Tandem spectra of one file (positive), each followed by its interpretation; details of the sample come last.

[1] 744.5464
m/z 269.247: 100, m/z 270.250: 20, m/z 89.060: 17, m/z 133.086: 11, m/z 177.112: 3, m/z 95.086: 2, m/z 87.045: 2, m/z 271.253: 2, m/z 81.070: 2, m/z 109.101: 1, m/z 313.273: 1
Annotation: Ion C37H78NO13+, likely [M+NH4]+ of C37H74O13; structure open. (p = 0.89). RT = 341 s.
Possible structures for C37H74O13 [M+NH4]+ (probability): CCCCCCCCCCCCCCC(=O)OCCOCCOCCOCCOCCOCCOCCOCCOCCOCCOCCO (in silico) 0.19; none of these 0.81

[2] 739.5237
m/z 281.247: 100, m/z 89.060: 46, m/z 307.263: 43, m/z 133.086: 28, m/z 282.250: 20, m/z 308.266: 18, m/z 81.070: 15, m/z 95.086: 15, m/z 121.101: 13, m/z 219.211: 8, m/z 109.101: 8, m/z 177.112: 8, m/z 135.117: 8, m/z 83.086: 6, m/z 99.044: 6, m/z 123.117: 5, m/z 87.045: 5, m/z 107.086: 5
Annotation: By mass alone: 121.101 C9H13+, 109.101 C8H13+, 95.086 C7H11+, 89.060 C4H9O2+, 81.070 C6H9+. Possible markers: 89.060 (polyethylene glycol unit). No confident formula. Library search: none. RT = 341 s

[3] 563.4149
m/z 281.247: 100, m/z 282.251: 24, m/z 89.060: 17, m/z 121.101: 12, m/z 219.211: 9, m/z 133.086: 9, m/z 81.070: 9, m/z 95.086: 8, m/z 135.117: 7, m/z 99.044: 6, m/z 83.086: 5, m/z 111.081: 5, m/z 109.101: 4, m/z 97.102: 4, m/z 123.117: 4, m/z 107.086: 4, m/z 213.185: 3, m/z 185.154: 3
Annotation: Ion formula C30H59O9+; adduct and structure open. This scan alone may not settle the call. (p = 0.94). RT = 342 s

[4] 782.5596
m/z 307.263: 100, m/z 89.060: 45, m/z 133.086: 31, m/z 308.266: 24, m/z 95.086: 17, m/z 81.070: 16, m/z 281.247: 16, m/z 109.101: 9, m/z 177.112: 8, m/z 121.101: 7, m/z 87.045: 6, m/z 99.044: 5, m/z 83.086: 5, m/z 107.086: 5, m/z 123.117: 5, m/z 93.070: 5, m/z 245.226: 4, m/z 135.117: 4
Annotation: Tentative composition C38H81NNaO13+. This ion alone may not settle the call. (p = 0.88). RT = 342 s

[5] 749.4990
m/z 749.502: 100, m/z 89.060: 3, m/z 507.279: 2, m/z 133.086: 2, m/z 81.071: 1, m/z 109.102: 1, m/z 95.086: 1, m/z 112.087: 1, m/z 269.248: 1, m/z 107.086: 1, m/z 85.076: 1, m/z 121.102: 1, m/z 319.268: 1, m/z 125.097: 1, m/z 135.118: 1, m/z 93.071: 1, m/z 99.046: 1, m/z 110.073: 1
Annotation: By mass alone: 109.102 C8H13+, 107.086 C8H11+, 95.086 C7H11+, 89.060 C4H9O2+, 81.071 C6H9+. Possible markers: 89.060 (polyethylene glycol unit). No confident formula. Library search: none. RT = 344 s

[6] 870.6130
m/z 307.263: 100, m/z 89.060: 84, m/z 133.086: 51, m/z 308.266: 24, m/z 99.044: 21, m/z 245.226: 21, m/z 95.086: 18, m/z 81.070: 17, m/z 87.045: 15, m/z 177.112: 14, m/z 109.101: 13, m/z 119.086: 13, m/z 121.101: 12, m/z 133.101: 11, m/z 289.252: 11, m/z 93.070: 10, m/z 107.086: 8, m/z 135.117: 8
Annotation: Tentative composition C42H89NNaO15+. This ion alone may not settle the call. (p = 0.78). RT = 344 s

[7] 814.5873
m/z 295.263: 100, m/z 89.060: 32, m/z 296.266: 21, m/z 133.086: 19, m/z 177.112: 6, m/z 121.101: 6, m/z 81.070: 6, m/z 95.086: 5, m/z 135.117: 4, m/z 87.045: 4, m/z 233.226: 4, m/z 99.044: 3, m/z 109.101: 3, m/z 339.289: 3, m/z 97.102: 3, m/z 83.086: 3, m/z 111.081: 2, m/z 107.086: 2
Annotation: Ion C41H84NO14+, likely [M+NH4]+ of C41H80O14; structure open. This scan alone may not settle the call. (p = 0.77). RT = 345 s.
Possible structures for C41H80O14 [M+NH4]+ (probability): CCCCCCCCCCCC(=O)OCCOCCOCCOCCOCCOCCOCCOCCOCCOCCOCCOC(=O)CCCCCC 0.23; CCCCCCCCCCC(=O)OCCOCCOCCOCCOCCOCCOCCOCCOCCOCCOCCOC(=O)CCCCCCC (in silico) 0.04; none of these 0.73

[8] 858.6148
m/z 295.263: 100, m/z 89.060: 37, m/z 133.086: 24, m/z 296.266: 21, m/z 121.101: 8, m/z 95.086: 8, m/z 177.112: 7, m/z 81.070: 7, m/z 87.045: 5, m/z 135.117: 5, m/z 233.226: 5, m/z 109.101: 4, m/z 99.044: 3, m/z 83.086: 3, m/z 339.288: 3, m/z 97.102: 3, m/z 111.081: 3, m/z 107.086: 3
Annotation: Tentative composition C43H88NO15+. This scan alone may not settle the call. (p = 0.69). RT = 345 s.
Possible structures for C43H84O15 [M+NH4]+ (probability): CCCCCCCCCCCC(=O)OCCOCCOCCOCCOCCOCCOCCOCCOCCOCCOCCOCCOC(=O)CCCCCC 0.20; none of these 0.80

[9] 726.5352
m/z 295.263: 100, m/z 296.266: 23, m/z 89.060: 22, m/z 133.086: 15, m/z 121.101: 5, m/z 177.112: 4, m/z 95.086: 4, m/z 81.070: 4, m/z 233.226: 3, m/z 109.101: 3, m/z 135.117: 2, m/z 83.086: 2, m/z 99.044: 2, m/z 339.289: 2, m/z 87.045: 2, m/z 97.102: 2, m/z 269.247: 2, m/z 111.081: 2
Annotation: Tentative composition C37H76NO12+. This scan alone may not settle the call. (p = 0.62). RT = 345 s

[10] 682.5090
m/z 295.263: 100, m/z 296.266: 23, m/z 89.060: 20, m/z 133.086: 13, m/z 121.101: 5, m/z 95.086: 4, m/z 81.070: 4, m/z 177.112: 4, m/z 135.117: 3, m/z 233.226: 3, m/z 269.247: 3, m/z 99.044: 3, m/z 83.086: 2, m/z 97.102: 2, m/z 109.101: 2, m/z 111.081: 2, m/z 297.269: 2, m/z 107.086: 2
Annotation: Tentative composition C35H72NO11+. This ion alone may not settle the call. (p = 0.55). RT = 345 s

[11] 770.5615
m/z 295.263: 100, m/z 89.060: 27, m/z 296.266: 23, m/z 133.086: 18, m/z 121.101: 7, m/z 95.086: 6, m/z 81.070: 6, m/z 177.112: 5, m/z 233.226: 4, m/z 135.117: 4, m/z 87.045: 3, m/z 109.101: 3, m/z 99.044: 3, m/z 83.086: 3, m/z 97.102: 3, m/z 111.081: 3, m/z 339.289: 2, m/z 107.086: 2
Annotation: Tentative composition C39H80NO13+. This scan alone may not settle the call. (p = 0.73). RT = 345 s

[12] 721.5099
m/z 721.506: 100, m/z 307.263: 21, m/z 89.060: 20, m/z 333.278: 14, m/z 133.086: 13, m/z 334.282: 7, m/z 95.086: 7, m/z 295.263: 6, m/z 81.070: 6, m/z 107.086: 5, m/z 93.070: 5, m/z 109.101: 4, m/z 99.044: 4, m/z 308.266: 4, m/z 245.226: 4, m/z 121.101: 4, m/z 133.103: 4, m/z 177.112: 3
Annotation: Tentatively CCCCCCCCCCCCCCOCCOCCOCCOCCOCCOCCOCCOCCOCCOCCOCCO or a related isomer (C36H74O12, [M+Na]+). This ion alone may not settle the call. (p = 0.52). RT = 346 s

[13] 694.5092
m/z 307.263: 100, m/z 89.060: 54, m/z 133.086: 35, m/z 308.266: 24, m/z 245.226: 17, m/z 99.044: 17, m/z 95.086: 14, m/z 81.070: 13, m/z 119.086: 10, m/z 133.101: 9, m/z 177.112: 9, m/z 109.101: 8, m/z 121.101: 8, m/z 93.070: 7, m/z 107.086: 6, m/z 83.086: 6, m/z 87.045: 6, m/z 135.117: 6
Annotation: Ion C36H72NO11+, likely [M+NH4]+ of C36H68O11; structure open. (p = 0.89). RT = 346 s.
Possible structures for C36H68O11 [M+NH4]+ (probability): CCCCCC=CCC=CCCCCCCCC(=O)OCCOCCOCCOCCOCCOCCOCCOCCOCCO (in silico) 0.22; none of these 0.78

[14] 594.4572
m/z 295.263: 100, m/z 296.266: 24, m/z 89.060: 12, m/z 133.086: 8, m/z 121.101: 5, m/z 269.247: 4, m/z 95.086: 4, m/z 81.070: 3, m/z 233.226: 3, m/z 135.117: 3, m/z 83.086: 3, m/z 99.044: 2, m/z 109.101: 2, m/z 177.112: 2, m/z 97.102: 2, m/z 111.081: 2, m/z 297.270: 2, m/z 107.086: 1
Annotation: Ion C31H64NO9+, likely [M+NH4]+ of C31H60O9; structure open. This scan alone may not settle the call. (p = 0.80). RT = 346 s

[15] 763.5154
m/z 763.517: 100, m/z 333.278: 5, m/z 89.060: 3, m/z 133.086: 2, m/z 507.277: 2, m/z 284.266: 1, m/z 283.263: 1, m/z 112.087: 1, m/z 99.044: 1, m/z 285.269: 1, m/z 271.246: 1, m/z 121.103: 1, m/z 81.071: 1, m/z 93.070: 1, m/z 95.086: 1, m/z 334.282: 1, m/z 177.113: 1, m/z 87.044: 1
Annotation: Ion C38H76NaO13+, likely [M+Na]+ of C38H76O13; structure open. This ion alone may not settle the call. (p = 0.75). RT = 348 s

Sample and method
Listed for the study as a whole: Homo sapiens, environmental samples
Mass spectrometer: Orbitrap (Q-Exactive)
Study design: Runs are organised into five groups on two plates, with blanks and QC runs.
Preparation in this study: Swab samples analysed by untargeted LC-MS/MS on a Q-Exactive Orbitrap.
Material: swab
